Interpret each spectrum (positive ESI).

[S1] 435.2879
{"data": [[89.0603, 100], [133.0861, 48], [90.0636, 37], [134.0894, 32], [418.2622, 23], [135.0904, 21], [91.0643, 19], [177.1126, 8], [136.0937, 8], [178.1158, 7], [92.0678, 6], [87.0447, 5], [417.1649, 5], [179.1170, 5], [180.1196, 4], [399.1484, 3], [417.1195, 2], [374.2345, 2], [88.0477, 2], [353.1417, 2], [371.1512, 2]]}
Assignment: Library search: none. No formula scored well. Losses from the precursor: NH3 to 418.2622. Small ions: 89.0603 C4H9O2+, 87.0447 C4H7O2+. RT 3.9 min.

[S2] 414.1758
{"data": [[379.1386, 100], [333.1332, 73, "C18H21O6+ loss of CH7NO3"], [361.1282, 70, "C19H21O7+ loss of 2 H2O + NH3"], [315.1228, 50, "C18H19O5+ loss of CH9NO4"], [397.1519, 44, "C19H25O9+ loss of NH3"], [287.1276, 39], [351.1439, 37, "C18H23O7+ loss of CH5NO2"], [343.1177, 30, "C19H19O6+ loss of H9NO3"], [269.1173, 23, "C17H17O3+"], [273.1121, 23, "C16H17O4+"], [305.1381, 22], [379.1000, 22], [315.1589, 20], [271.1332, 20, "C17H19O3+"], [245.1173, 19, "C15H17O3+"], [319.1177, 19, "C17H19O6+ loss of C2H9NO3"], [241.1221, 19, "C16H17O2+"], [351.1069, 19], [333.0962, 18], [337.1285, 18, "C17H21O7+ loss of C2H7NO2"], [361.1654, 18], [297.1122, 17, "C18H17O4+"], [243.1374, 17], [291.1227, 16, "C16H19O5+"], [89.0602, 16, "C4H9O2+"], [379.1768, 16], [289.1434, 16, "C17H21O4+"], [343.1551, 16]]}
Assignment: C19H28NO9+; most likely C19H24O9 as [M+NH4]+. No structure assigned. RT 4.3 min.

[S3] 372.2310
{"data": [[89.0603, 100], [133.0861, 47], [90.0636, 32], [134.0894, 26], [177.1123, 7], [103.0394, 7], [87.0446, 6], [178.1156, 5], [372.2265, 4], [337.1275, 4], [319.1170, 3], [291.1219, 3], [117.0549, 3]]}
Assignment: Tentatively Octaethylene glycol, OCCOCCOCCOCCOCCOCCOCCOCCO (C16H34O9, [M+H]+). The selected precursor is its M+1 isotope peak. RT 3.7 min.

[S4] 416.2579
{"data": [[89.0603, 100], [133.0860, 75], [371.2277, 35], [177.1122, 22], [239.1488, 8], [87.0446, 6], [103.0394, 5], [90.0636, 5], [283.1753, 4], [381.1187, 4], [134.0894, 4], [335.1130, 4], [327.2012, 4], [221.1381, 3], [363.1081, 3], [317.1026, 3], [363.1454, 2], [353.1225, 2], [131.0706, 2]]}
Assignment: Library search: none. No formula scored well. Small ions: 103.0394 C4H7O3+, 89.0603 C4H9O2+, 87.0446 C4H7O2+. RT 3.6 min.

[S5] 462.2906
{"data": [[89.0602, 100, "C4H9O2+"], [133.0860, 81], [145.0860, 21, "C7H13O3+"], [445.2643, 20, "C19H41O11+ loss of NH3"], [101.0601, 19, "C5H9O2+"], [177.1122, 14, "C8H17O4+"], [87.0446, 9, "C4H7O2+"], [195.1228, 7, "C8H19O5+"], [239.1488, 5, "C10H23O6+"], [189.1121, 4, "C9H17O4+"], [207.1227, 3], [251.1489, 3], [151.0965, 3], [99.0445, 3], [163.0964, 3], [215.1275, 2], [131.0703, 2]]}
Assignment: Tentatively OCCOCCOCCOCCOCCOCCOCCOCCOCCOCO or a related isomer (C19H40O11, [M+NH4]+). RT 3.7 min.
Structure candidates for C19H40O11 [M+NH4]+, most likely first: OCCOCCOCCOCCOCCOCCOCCOCCOCC(O)CO (in silico): 0.08 | OCCOCCOCCOCCOCCOCCOCCOCCOCCOCO: 0.03 | none of these: 0.89

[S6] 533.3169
{"data": [[89.0603, 100, "C4H9O2+"], [133.0861, 79], [145.0860, 13, "C7H13O3+"], [101.0602, 13, "C5H9O2+"], [177.1122, 12, "C8H17O4+"], [87.0447, 11, "C4H7O2+"], [99.0447, 3], [189.1125, 3], [131.0704, 2], [83.0498, 2]]}
Assignment: Tentatively OCCOCCOCCOCC(COCCOCCO)(COCCOCCO)COCCOCCO or a related isomer (C23H48O13, [M+H]+). RT 4.1 min.

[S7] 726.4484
{"data": [[89.0603, 100, "C4H9O2+"], [133.0861, 77], [177.1123, 18, "C8H17O4+"], [87.0447, 16, "C4H7O2+"], [101.0602, 10, "C5H9O2+"], [145.0860, 7, "C7H13O3+"], [131.0705, 4, "C6H11O3+"], [99.0446, 4], [239.1490, 3], [221.1385, 3], [215.1279, 2], [127.0755, 2], [171.1017, 2], [175.0965, 2], [283.1752, 2], [189.1120, 2]]}
Assignment: C31H68NO17+; most likely C31H64O17 as [M+NH4]+. No structure assigned. Class: Glycerolipids. RT 4.7 min.
Structure candidates for C31H64O17 [M+NH4]+, most likely first: OCCOCCOCCOCCOCCOCCOCCOCC(O)COCCOCCOCCOCCOCCOCCOCCO (in silico): 0.07 | OCCOCCOCCOCCOCCOCCOCCOCCOCC(O)COCCOCCOCCOCCOCCOCCO (in silico): 0.03 | none of these: 0.90

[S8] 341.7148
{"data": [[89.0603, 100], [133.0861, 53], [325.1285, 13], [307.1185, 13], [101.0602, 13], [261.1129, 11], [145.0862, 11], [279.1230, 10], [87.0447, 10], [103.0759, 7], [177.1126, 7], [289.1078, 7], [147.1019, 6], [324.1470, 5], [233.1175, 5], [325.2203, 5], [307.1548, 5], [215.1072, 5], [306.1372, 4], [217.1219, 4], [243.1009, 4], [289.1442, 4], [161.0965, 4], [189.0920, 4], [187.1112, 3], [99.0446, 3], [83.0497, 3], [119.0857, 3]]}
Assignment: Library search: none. No formula scored well. Small ions: 103.0759 C5H11O2+, 101.0602 C5H9O2+, 89.0603 C4H9O2+, 87.0447 C4H7O2+. RT 4.5 min.

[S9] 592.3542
{"data": [[89.0603, 100, "C4H9O2+"], [133.0861, 74], [177.1122, 20, "C8H17O4+"], [415.2539, 18, "C18H39O10+"], [87.0447, 12, "C4H7O2+"], [103.0394, 6, "C4H7O3+"], [131.0704, 4, "C6H11O3+"], [85.0291, 4], [221.1383, 3], [547.3322, 3], [371.2272, 2], [99.0446, 2], [101.0602, 2], [90.0636, 2], [175.0967, 2], [283.1751, 2]]}
Assignment: C25H54NO14+; most likely C25H50O14 as [M+NH4]+. No structure assigned. RT 4.4 min.
Structure candidates for C25H50O14 [M+NH4]+, most likely first: O=C(O)CCOCCOCCOCCOCCOCCOCCOCCOCCOCCOCCOCCO: 0.13 | O=COCCOCCOCCOCCOCCOCCOCCOCCOCCOCCOCCOCCO (in silico): 0.12 | COC(=O)COCCOCCOCCOCCOCCOCCOCCOCCOCCOCCOCCO: 0.09 | none of these: 0.66

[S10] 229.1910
{"data": [[173.1650, 100, "C9H21N2O+ (piece *NCCCCCCNC(=O)CC)"], [100.1126, 88, "C6H14N+"], [156.1384, 51, "C9H18NO+ (piece *CCCCCCNC(=O)CC)"], [229.1912, 33, "C12H25N2O2+ precursor"], [117.1389, 5, "C6H17N2+"], [211.1806, 5, "C12H23N2O+ loss of H2O"], [86.0606, 4], [83.0861, 3]]}
Assignment: Likely N-[6-(propanoylamino)hexyl]propanamide, CCC(=O)NCCCCCCNC(=O)CC (C12H24N2O2, [M+H]+). Class: Carboxylic acids and derivatives. RT 4.3 min.
Structure candidates for C12H24N2O2 [M+H]+, most likely first: N-[6-(propanoylamino)hexyl]propanamide, CCC(=O)NCCCCCCNC(=O)CC: 0.74 | none of these: 0.26

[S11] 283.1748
{"data": [[89.0603, 100, "C4H9O2+"], [133.0861, 42], [219.1006, 11], [265.1187, 8], [177.0908, 8], [266.1029, 7], [177.1128, 7, "C8H17O4+"], [191.1060, 6], [130.0654, 6], [149.0961, 6, "C10H13O+"], [145.1014, 6, "C11H13+"], [247.0935, 6], [119.0857, 6, "C9H11+"], [135.0807, 5, "C9H11O+"], [163.0754, 5], [237.1251, 5], [147.0805, 5, "C10H11O+"], [105.0701, 5, "C8H9+"], [173.0961, 5], [201.0921, 5], [159.0804, 5], [121.1014, 5, "C9H13+"], [220.0974, 5], [131.0857, 5, "C10H11+"], [109.0649, 5, "C7H9O+"], [123.0806, 4, "C8H11O+"], [238.1081, 4], [107.0861, 4, "C8H11+"]]}
Assignment: Tentatively Hexaethylene glycol, OCCOCCOCCOCCOCCOCCO (C12H26O7, [M+H]+). RT 3.4 min.
Structure candidates for C12H26O7 [M+H]+, most likely first: Hexaethylene glycol, OCCOCCOCCOCCOCCOCCO: 0.61 | none of these: 0.39

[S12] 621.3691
{"data": [[89.0603, 100, "C4H9O2+"], [133.0861, 80], [177.1123, 14, "C8H17O4+"], [87.0447, 14, "C4H7O2+"], [101.0602, 10, "C5H9O2+"], [145.0860, 8, "C7H13O3+"], [131.0704, 4], [99.0444, 3], [83.0496, 2], [189.1120, 2], [107.0707, 2]]}
Assignment: Ion formula probably C27H57O15+. RT 4.4 min.

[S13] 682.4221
{"data": [[89.0603, 100, "C4H9O2+"], [133.0861, 80], [177.1123, 17, "C8H17O4+"], [87.0447, 14, "C4H7O2+"], [101.0602, 10, "C5H9O2+"], [145.0861, 8, "C7H13O3+"], [131.0704, 3], [99.0445, 3], [239.1492, 3], [189.1122, 3], [221.1384, 3], [665.3951, 3], [215.1280, 3], [195.1228, 3], [127.0755, 2]]}
Assignment: C29H64NO16+; most likely C29H60O16 as [M+NH4]+. No structure assigned. RT 4.5 min.
Structure candidates for C29H60O16 [M+NH4]+, most likely first: OCCOCCOCCOCCOCCOCCOCCOCC(O)COCCOCCOCCOCCOCCOCCO (in silico): 0.09 | COC(O)COCCOCCOCCOCCOCCOCCOCCOCCOCCOCCOCCOCCOCCO: 0.05 | OCCOCCOCCOCCOCCOCCOCC(O)CC(O)COCCOCCOCCOCCOCCOCCO (in silico): 0.03 | none of these: 0.83

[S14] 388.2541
{"data": [[89.0603, 100, "C4H9O2+ (piece *CCOCCO)"], [133.0861, 68], [371.2276, 22, "C16H35O9+ loss of NH3"], [177.1122, 18, "C8H17O4+ (piece *CCOCCOCCOCCO)"], [87.0447, 4, "C4H7O2+"], [353.1229, 4], [307.1174, 3], [283.1751, 3], [335.1121, 3], [327.2015, 3], [289.1070, 2], [221.1380, 2]]}
Assignment: Likely Octaethylene glycol, OCCOCCOCCOCCOCCOCCOCCOCCO (C16H34O9, [M+NH4]+). Class: Organooxygen compounds. RT 3.9 min.
Structure candidates for C16H34O9 [M+NH4]+, most likely first: Octaethylene glycol, OCCOCCOCCOCCOCCOCCOCCOCCO: 0.90 | none of these: 0.10

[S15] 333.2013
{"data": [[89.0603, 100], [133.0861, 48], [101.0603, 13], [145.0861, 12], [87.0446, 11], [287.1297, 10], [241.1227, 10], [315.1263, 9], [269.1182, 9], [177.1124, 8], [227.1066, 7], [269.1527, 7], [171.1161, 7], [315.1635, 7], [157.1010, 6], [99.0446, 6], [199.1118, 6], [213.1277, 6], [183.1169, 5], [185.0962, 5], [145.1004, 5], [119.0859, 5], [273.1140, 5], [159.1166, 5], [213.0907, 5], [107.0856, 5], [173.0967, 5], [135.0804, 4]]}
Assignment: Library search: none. Ranked ion formulas (unconfirmed): C15H29N2O6+ (score 0.14, explains 59%). Small ions: 145.0861 C7H13O3+, 101.0603 C5H9O2+, 99.0446 C5H7O2+, 89.0603 C4H9O2+, 87.0446 C4H7O2+. RT 4.5 min.

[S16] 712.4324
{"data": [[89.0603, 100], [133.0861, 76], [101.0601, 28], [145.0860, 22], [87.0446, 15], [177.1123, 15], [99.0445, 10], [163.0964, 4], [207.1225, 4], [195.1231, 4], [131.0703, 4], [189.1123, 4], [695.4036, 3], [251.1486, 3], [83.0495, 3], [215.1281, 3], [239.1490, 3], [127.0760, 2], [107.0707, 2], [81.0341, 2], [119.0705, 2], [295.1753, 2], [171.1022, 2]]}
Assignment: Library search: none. No formula scored well. Small ions: 145.0860 C7H13O3+, 101.0601 C5H9O2+, 99.0445 C5H7O2+, 89.0603 C4H9O2+, 87.0446 C4H7O2+. RT 4.3 min.

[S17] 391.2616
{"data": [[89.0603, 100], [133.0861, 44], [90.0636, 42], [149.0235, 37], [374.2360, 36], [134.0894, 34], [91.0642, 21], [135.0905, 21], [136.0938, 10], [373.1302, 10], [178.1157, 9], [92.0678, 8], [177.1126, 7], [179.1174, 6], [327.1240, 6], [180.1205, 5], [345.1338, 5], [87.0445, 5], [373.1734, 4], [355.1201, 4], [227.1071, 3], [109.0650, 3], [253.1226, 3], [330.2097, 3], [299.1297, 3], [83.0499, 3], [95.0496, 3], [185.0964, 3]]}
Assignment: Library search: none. No formula scored well. Losses from the precursor: NH3 to 374.2360. Small ions: 89.0603 C4H9O2+. RT 3.7 min.

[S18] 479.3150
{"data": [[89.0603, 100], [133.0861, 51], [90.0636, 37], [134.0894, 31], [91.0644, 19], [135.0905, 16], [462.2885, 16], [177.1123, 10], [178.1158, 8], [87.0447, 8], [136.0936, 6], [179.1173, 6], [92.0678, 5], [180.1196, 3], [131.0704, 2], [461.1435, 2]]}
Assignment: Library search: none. No formula scored well. Small ions: 89.0603 C4H9O2+, 87.0447 C4H7O2+. RT 4.1 min.

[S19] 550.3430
{"data": [[89.0603, 100, "C4H9O2+"], [133.0861, 79], [177.1123, 19, "C8H17O4+"], [371.2277, 17, "C16H35O9+"], [145.0860, 10, "C7H13O3+"], [101.0602, 10, "C5H9O2+"], [87.0447, 9, "C4H7O2+"], [533.3175, 6, "C23H49O13+ loss of NH3"], [195.1227, 4], [401.2387, 4], [189.1124, 4], [239.1485, 3], [283.1753, 3], [221.1382, 2], [107.0708, 2]]}
Assignment: Tentatively OCCOCCOCCOCC(COCCOCCO)(COCCOCCO)COCCOCCO or a related isomer (C23H48O13, [M+NH4]+). RT 3.4 min.

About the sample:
Source given for the study: environmental samples
Instrument: Q Exactive
Study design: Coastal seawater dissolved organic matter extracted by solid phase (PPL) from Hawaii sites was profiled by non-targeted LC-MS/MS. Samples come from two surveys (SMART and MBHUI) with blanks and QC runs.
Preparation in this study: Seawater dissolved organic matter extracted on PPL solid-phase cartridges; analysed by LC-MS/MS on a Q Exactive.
This injection: setting: coastal survey (MBHUI); material: seawater dissolved organic matter (PPL extract); extract: PPL solid phase extraction
Data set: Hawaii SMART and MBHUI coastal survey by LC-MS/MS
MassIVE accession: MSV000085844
